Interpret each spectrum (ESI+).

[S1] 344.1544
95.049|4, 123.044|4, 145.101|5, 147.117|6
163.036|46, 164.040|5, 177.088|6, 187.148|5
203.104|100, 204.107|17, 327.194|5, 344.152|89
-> Formula: undetermined. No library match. Retention 3.9 min.

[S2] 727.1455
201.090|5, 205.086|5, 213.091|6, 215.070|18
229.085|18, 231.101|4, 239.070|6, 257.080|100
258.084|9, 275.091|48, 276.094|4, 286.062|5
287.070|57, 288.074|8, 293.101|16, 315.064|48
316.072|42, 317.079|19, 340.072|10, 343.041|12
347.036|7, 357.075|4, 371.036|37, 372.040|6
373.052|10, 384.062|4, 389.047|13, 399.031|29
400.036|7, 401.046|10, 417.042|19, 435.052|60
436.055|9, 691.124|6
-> Candidate ion formulas, none certain: C29H31N2O20+ (score 0.33, explains 100%). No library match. Retention 3.9 min.

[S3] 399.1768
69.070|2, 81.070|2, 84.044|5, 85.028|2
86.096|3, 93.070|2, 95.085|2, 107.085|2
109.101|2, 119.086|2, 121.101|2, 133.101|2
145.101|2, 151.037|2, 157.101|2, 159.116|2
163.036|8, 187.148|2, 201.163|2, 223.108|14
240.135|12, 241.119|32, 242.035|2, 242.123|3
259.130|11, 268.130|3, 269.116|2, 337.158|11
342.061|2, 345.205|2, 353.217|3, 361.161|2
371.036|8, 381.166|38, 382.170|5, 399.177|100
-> Mass differences fit H2O to 381.166. Fragments with one fitting formula: 145.101 C11H13+, 109.101 C8H13+, 95.085 C7H11+, 86.096 C5H12N+, 84.044 C4H6NO+, 81.070 C6H9+. Formula: undetermined. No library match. Retention 3.9 min.

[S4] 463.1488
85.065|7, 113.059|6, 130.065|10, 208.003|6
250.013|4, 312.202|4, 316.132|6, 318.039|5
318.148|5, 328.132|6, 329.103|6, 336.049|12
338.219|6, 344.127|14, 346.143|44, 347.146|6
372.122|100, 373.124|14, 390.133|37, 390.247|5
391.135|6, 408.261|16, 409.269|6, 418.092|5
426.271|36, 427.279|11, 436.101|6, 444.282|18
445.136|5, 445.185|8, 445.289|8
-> Ion C25H23N2O7+, likely [M+H]+ of C25H22N2O7; structure open. A better scan would help confirm this. Confidence 0.70. Retention 3.9 min.
Peaks: 418.092 C23H16NO7+ | 390.133 C23H20NO5+ | 372.122 C23H18NO4+ | 346.143 C22H20NO3+ | 344.127 C22H18NO3+ | 336.049 C18H10NO6+ | 328.132 C22H18NO2+ | 318.148 C21H20NO2+ | 316.132 C21H18NO2+ | 130.065 C9H8N+ | 113.059 C6H9O2+ | 85.065 C5H9O+

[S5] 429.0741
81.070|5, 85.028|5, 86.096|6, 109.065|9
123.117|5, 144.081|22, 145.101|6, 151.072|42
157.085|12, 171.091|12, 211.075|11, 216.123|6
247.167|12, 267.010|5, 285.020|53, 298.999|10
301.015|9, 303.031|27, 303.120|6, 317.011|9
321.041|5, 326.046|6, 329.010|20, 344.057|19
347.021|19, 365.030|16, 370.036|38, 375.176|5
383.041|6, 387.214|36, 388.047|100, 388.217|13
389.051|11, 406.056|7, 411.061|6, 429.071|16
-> Tentative composition C20H17N2O7S+. A better scan would help confirm this. Confidence 0.75. Retention 3.9 min.
Peaks: 429.071 C20H17N2O7S+ precursor | 388.047 C18H14NO7S+ | 370.036 C18H12NO6S+ | 347.021 C16H11O7S+ | 344.057 C17H14NO5S+ | 329.010 C16H9O6S+ | 321.041 C15H13O6S+ | 317.011 C15H9O6S+ | 303.031 C15H11O5S+ | 301.015 C15H9O5S+ | 285.020 C15H9O4S+ | 171.091 C11H11N2+ | 144.081 C10H10N+ | 109.065 C7H9O+ | 85.028 C4H5O2+ | 81.070 C6H9+

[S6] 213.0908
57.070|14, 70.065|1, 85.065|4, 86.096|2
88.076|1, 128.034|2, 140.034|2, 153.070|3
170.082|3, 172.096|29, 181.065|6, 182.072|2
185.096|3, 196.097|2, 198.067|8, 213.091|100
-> The ion is C14H13O2+. Retention 3.9 min.

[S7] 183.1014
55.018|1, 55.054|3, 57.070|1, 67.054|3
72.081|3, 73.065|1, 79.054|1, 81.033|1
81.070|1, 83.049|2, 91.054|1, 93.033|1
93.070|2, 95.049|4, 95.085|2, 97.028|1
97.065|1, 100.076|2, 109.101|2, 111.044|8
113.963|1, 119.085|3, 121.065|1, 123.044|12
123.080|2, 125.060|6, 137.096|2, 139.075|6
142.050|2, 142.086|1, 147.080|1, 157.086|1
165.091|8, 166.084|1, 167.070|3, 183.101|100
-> Ion C10H15O3+, likely [M+H]+ of C10H14O3; structure open. Confidence 0.86. Retention 3.9 min.
Peaks: 183.101 C10H15O3+ precursor | 167.070 C9H11O3+ | 165.091 C10H13O2+ | 157.086 C8H13O3+ | 147.080 C10H11O+ | 139.075 C8H11O2+ | 137.096 C9H13O+ | 125.060 C7H9O2+ | 123.080 C8H11O+ | 123.044 C7H7O2+ | 121.065 C8H9O+ | 119.085 C9H11+ | 111.044 C6H7O2+ | 109.101 C8H13+ | 97.065 C6H9O+ | 97.028 C5H5O2+ | 95.085 C7H11+ | 95.049 C6H7O+ | 93.070 C7H9+ | 93.033 C6H5O+ | 91.054 C7H7+ | 83.049 C5H7O+ | 81.070 C6H9+ | 81.033 C5H5O+ | 79.054 C6H7+ | 73.065 C4H9O+ | 67.054 C5H7+ | 57.070 C4H9+ | 55.054 C4H7+ | 55.018 C3H3O+

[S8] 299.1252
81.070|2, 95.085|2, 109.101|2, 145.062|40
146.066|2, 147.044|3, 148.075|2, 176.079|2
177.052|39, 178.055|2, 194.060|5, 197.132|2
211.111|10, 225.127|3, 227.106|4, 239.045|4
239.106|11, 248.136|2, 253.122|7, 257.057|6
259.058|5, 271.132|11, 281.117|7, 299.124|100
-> Ion C16H20NaO4+, likely [M+Na]+ of C16H20O4; structure open. Confidence 0.80. Retention 4.0 min.
Peaks: 299.124 C16H20NaO4+ precursor | 239.106 C16H15O2+ | 227.106 C15H15O2+ | 225.127 C16H17O+ | 211.111 C15H15O+ | 197.132 C15H17+ | 177.052 C8H10NaO3+ | 147.044 C9H7O2+ | 145.062 C8H10NaO+ | 109.101 C8H13+ | 95.085 C7H11+ | 81.070 C6H9+

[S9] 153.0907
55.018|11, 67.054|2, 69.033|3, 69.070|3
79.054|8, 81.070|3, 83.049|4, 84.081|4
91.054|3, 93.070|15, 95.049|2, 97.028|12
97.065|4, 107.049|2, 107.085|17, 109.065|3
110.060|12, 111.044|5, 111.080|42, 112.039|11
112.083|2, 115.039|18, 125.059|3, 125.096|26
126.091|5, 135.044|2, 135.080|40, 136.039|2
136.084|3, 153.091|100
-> Mass differences fit H2O to 135.080, CO to 125.096, C2H2O to 111.080, CH2O2 to 107.085. Fragments with one fitting formula: 135.080 C9H11O+, 125.096 C8H13O+, 125.059 C7H9O2+, 111.080 C7H11O+, 111.044 C6H7O2+, 110.060 C6H8NO+, 109.065 C7H9O+, 107.085 C8H11+, 107.049 C7H7O+, 97.065 C6H9O+, 97.028 C5H5O2+, 93.070 C7H9+, 91.054 C7H7+, 84.081 C5H10N+, 83.049 C5H7O+, 81.070 C6H9+, 79.054 C6H7+, 69.070 C5H9+, 69.033 C4H5O+, 55.018 C3H3O+. Formula: undetermined. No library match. Retention 4.0 min.

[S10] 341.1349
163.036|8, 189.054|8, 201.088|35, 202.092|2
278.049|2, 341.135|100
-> Ion C18H22NaO5+, likely [M+Na]+ of C18H22O5; structure open. Another ion of the same compound would help confirm this. Confidence 0.82. Retention 4.0 min.
Peaks: 341.135 C18H22NaO5+ precursor | 201.088 C11H14NaO2+ | 189.054 C11H9O3+ | 163.036 C7H8NaO3+

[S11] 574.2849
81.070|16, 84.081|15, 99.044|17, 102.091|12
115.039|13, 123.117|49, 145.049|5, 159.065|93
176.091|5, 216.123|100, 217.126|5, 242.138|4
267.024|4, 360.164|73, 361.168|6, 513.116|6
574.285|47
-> Tentative composition C27H44NO12+. Confidence 0.78. Retention 4.0 min.
Peaks: 574.285 C27H44NO12+ precursor | 360.164 C16H26NO8+ | 242.138 C12H20NO4+ | 216.123 C10H18NO4+ | 176.091 C7H14NO4+ | 159.065 C7H11O4+ | 145.049 C6H9O4+ | 123.117 C9H15+ | 115.039 C5H7O3+ | 102.091 C5H12NO+ | 99.044 C5H7O2+ | 84.081 C5H10N+ | 81.070 C6H9+

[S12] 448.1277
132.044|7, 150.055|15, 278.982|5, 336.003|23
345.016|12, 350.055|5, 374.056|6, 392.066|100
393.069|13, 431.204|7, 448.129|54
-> Mass differences fit C4H8 to 392.066. Candidate ion formulas, none certain: C18H28NO8P2+ (score 0.52, explains 74%). Assuming C18H28NO8P2+: main product ions: 392.066 C14H20NO8P2+, 374.056 C14H18NO7P2+, 350.055 C12H18NO7P2+, 336.003 C10H12NO8P2+, 278.982 C8H9O7P2+, 150.055 C8H8NO2+, 132.044 C8H6NO+. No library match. Retention 4.0 min.

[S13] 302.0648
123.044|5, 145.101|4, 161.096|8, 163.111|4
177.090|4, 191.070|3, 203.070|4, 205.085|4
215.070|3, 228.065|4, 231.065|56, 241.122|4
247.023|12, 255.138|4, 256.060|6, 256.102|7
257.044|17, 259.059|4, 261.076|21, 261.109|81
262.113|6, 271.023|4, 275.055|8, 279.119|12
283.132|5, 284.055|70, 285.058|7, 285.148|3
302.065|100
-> Ion C15H12NO6+, likely [M+H]+ of C15H11NO6; structure open. Confidence 0.90. Retention 4.0 min.
Peaks: 302.065 C15H12NO6+ precursor | 284.055 C15H10NO5+ | 275.055 C14H11O6+ | 259.059 C14H11O5+ | 257.044 C14H9O5+ | 256.060 C14H10NO4+ | 247.023 C12H7O6+ | 231.065 C13H11O4+ | 228.065 C13H10NO3+ | 215.070 C13H11O3+ | 203.070 C12H11O3+ | 123.044 C7H7O2+

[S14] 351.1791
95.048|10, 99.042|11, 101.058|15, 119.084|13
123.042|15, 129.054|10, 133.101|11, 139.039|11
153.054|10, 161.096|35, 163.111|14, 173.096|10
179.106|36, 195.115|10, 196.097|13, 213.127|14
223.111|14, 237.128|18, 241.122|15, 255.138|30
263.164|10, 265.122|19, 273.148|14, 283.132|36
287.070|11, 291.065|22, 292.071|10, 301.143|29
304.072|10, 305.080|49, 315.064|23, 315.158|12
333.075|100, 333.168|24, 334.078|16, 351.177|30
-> Ion C19H27O6+, likely [M+H]+ of C19H26O6; structure open. A better scan would help confirm this. Confidence 0.78. Retention 4.0 min.
Peaks: 351.177 C19H27O6+ precursor | 333.168 C19H25O5+ | 315.158 C19H23O4+ | 301.143 C18H21O4+ | 283.132 C18H19O3+ | 273.148 C17H21O3+ | 265.122 C18H17O2+ | 263.164 C16H23O3+ | 255.138 C17H19O2+ | 241.122 C16H17O2+ | 237.128 C17H17O+ | 223.111 C16H15O+ | 213.127 C15H17O+ | 179.106 C11H15O2+ | 173.096 C12H13O+ | 163.111 C11H15O+ | 161.096 C11H13O+ | 153.054 C8H9O3+ | 139.039 C7H7O3+ | 133.101 C10H13+ | 129.054 C6H9O3+

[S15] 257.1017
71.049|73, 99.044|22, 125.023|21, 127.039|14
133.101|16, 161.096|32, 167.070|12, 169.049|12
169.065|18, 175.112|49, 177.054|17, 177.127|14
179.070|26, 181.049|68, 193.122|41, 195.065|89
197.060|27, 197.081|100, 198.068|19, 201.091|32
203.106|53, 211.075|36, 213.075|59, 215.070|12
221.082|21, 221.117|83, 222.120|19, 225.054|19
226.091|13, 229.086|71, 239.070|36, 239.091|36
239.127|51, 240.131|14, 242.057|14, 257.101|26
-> Ion C12H17O6+, likely [M+H]+ of C12H16O6; structure open. Retention 4.0 min.

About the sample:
Species: Alternaria
Acquired on: Q Exactive
Study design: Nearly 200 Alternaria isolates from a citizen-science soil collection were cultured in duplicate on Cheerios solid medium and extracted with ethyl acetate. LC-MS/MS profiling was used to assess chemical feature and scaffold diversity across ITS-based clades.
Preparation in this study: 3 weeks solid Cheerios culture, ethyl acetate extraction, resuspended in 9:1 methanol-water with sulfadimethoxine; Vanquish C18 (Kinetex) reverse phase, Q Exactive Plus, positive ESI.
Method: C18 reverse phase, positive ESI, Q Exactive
Time: 3 weeks
Material: fungal culture extract
Extract: ethyl acetate
Data set: Chemical and Genetic Fungal Diversity
Tags: LCMS, ALTERNARIA
MassIVE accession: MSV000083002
